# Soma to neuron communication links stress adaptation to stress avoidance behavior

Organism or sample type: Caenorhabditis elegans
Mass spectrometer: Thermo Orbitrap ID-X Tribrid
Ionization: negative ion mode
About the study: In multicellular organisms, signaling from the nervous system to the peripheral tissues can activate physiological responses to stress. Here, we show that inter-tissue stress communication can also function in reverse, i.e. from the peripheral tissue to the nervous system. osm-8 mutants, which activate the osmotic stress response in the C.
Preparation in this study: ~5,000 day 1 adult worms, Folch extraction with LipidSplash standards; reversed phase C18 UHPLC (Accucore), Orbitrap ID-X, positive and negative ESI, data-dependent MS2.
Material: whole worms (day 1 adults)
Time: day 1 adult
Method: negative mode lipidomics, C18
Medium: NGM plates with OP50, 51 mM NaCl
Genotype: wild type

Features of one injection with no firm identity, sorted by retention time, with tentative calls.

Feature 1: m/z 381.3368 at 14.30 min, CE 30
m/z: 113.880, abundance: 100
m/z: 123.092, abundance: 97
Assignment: Best ion formula, uncertain: C24H45O3-. A better scan would help confirm this. The spectrum may be mixed.

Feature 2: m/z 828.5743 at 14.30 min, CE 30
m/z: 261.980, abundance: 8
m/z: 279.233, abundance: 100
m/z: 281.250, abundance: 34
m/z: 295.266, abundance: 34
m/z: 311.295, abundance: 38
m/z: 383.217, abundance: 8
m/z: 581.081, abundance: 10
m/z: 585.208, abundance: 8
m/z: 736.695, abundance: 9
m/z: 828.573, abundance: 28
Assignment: Tentatively the lipid PS 39:2 (C45H84NO10P, [M-H]-). A better scan would help confirm this.
Peaks:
- 828.573 = precursor
- 311.295 = C20H39O2-
- 279.233 = C18H31O2-

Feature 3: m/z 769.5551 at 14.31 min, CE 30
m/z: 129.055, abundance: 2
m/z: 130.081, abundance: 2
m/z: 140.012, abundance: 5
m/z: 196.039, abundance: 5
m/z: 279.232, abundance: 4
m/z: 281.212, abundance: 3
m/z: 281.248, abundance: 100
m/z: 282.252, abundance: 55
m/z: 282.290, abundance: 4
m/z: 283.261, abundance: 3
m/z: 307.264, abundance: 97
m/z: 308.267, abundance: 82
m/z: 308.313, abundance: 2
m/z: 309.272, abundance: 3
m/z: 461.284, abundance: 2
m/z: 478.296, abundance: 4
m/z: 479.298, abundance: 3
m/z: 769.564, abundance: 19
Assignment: Likely the lipid PE 38:3 (C43H80NO8P, [M-H]-). The selected precursor is its M+1 isotope peak.
